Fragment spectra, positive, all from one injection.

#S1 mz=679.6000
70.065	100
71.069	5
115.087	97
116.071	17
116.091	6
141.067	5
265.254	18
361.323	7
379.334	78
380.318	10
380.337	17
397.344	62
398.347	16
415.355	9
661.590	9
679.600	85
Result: Likely formula C41H78N2O5 ([M+H]+, ion C41H79N2O5+). Class: Carboxylic acids and derivatives. This scan alone may not settle the call. Confidence 0.75. RT 1182 s.
Assigned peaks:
  70.065: C4H8N+
  115.087: C5H11N2O+
  116.071: C5H10NO2+
  141.067: C6H9N2O2+
  265.254: C18H33O+
  361.323: C23H41N2O+
  379.334: C23H43N2O2+
  380.318: C23H42NO3+
  397.344: C23H45N2O3+
  415.355: C23H47N2O4+
  661.590: C41H77N2O4+ loss of H2O
  679.600: C41H79N2O5+ (precursor)
Chance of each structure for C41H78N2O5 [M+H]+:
  CCCCCCCCC=CCCCCCCCC(=O)OC(CCCCCCCCC)CCCCCCCC(=O)NC(CCCN)C(=O)O (0.08)
  CCCCCCCCC=CCCCCCCCC(=O)OC(CCCCCCCCCCCCCCC)CC(=O)NC(CCCN)C(=O)O (in silico) (0.05)
  none of these (0.87)

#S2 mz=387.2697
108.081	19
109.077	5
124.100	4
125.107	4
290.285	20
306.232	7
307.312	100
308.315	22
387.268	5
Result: Precursor loses SO3 to 307.312. Fragments with one fitting formula: 108.081 C7H10N+. RT 996 s.

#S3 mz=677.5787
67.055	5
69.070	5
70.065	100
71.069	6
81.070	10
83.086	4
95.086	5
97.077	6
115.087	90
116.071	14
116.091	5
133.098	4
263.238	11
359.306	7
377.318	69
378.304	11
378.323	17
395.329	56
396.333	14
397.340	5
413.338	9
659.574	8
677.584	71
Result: [M+H]+ of C41H76N2O5; a weak lead is CCCCCCCCC=CCCCCCCCC(=O)OC(C=CCCCCCCCC)CCCCCCC(=O)NC(CCCN)C(=O)O or something close to it. Confidence 0.52. RT 896 s.
Assigned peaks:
  67.055: C5H7+
  69.070: C5H9+
  70.065: C4H8N+
  81.070: C6H9+
  83.086: C6H11+
  95.086: C7H11+
  97.077: C5H9N2+
  115.087: C5H11N2O+
  116.071: C5H10NO2+
  133.098: C5H13N2O2+
  263.238: C18H31O+
  359.306: C23H39N2O+
  377.318: C23H41N2O2+
  378.304: C23H40NO3+
  395.329: C23H43N2O3+
  397.340: C23H45N2O3+
  413.338: C23H45N2O4+
  659.574: C41H75N2O4+ loss of H2O
  677.584: C41H77N2O5+ (precursor)
Chance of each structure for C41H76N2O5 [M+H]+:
  CCCCCCCCC=CCCCCCCCC(=O)OC(C=CCCCCCCCC)CCCCCCC(=O)NC(CCCN)C(=O)O (0.18)
  none of these (0.82)

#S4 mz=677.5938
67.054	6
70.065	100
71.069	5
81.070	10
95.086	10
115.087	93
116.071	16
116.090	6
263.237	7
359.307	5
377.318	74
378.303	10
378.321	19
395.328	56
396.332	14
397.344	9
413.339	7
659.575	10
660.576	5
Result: Fragments with one fitting formula: 116.071 C5H10NO2+, 115.087 C5H11N2O+, 95.086 C7H11+, 81.070 C6H9+, 70.065 C4H8N+, 67.054 C5H7+. Commonly read as 70.065 (proline immonium), though other structures fit. RT 929 s.

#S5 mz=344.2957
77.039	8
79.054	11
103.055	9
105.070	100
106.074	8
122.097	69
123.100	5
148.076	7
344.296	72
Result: Likely formula C23H37NO ([M+H]+, ion C23H38NO+). Confidence 0.73. RT 1143 s.
Assigned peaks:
  77.039: C6H5+
  79.054: C6H7+
  103.055: C8H7+
  105.070: C8H9+
  122.097: C8H12N+
  148.076: C9H10NO+
  344.296: C23H38NO+ (precursor)

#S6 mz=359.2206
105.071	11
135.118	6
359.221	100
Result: Likely formula C20H32O4 ([M+Na]+, ion C20H32NaO4+). Another ion of the same compound would help confirm this. Confidence 0.91. RT 1003 s.
Assigned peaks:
  105.071: C8H9+
  135.118: C10H15+
  359.221: C20H32NaO4+ (precursor)

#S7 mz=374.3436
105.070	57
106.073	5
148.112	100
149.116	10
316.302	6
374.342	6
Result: Ion formula probably C25H44NO+. Confidence 0.64. RT 999 s.
Assigned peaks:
  105.070: C8H9+
  148.112: C10H14N+
  316.302: C22H38N+ loss of C3H6O
  374.342: C25H44NO+ (precursor)

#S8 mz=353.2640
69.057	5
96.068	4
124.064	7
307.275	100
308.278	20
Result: Tentative formulas, best first: C20H37N2OS+ 0.42. RT 1142 s.

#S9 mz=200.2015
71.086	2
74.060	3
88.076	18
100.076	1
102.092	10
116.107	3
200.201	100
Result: [M+H]+ of C12H25NO; probably Dodecanamide, CCCCCCCCCCCC(N)=O or a near isomer. Class: Fatty Acyls. Confidence 0.82. RT 915 s.
Assigned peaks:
  71.086: C5H11+
  74.060: C3H8NO+
  88.076: C4H10NO+
  100.076: C5H10NO+
  102.092: C5H12NO+ loss of C7H14
  116.107: C6H14NO+ loss of C6H12
  200.201: C12H26NO+ (precursor)
Chance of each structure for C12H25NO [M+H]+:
  Dodecanamide, CCCCCCCCCCCC(N)=O (0.82)
  none of these (0.18)

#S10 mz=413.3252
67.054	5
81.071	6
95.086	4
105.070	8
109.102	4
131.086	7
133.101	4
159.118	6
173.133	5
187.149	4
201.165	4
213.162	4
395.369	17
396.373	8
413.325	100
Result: Fragments with one fitting formula: 173.133 C13H17+, 159.118 C12H15+, 131.086 C10H11+, 109.102 C8H13+, 105.070 C8H9+, 95.086 C7H11+, 81.071 C6H9+. RT 1120 s.

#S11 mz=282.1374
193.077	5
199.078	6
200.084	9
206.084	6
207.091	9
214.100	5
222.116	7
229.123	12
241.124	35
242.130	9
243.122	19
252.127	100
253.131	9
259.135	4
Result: Tentative formulas, best first: C14H21ClN3O+ 0.30. Precursor loses CH2O to 252.127. RT 1107 s.

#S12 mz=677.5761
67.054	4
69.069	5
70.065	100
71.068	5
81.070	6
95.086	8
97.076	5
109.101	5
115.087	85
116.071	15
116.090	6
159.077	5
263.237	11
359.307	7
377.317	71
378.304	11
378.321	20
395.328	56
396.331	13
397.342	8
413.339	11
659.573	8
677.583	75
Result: Fragments with one fitting formula: 116.071 C5H10NO2+, 115.087 C5H11N2O+, 109.101 C8H13+, 95.086 C7H11+, 70.065 C4H8N+. Commonly read as 70.065 (proline immonium), though other structures fit. RT 922 s.

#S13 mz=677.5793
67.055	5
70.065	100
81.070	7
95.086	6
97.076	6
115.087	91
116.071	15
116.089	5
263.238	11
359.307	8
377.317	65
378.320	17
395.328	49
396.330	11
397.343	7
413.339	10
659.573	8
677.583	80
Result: [M+H]+ of C41H76N2O5; a weak lead is CCCCCCCCC=CCCCCCCCC(=O)OC(C=CCCCCCCCC)CCCCCCC(=O)NC(CCCN)C(=O)O or something close to it. Confidence 0.52. RT 963 s.
Assigned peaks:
  67.055: C5H7+
  70.065: C4H8N+
  81.070: C6H9+
  95.086: C7H11+
  97.076: C5H9N2+
  115.087: C5H11N2O+
  116.071: C5H10NO2+
  263.238: C18H31O+
  359.307: C23H39N2O+
  377.317: C23H41N2O2+
  395.328: C23H43N2O3+
  397.343: C23H45N2O3+
  413.339: C23H45N2O4+
  659.573: C41H75N2O4+ loss of H2O
  677.583: C41H77N2O5+ (precursor)
Chance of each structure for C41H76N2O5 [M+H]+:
  CCCCCCCCC=CCCCCCCCC(=O)OC(C=CCCCCCCCC)CCCCCCC(=O)NC(CCCN)C(=O)O (0.18)
  none of these (0.82)

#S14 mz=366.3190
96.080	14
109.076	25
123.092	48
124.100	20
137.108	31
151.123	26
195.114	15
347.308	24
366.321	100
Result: Ion formula probably C22H41N2O2+. What was isolated is the M+1 isotope of that ion. Confidence 0.86. RT 1092 s.

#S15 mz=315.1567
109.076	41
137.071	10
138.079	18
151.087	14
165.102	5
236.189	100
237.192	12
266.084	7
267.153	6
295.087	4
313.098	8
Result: Tentative formulas, best first: C15H27N2OS2+ 0.22. Fragments with one fitting formula: 109.076 C6H9N2+. RT 945 s.

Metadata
Listed for the study as a whole: Alphaproteobacteria, Gammaproteobacteria, Epsilonproteobacteria, Rubrobacteridae
MS platform: maXis
Material: bacterial cells
Method: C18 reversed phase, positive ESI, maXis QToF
Extract: acetone extract of biomass
Data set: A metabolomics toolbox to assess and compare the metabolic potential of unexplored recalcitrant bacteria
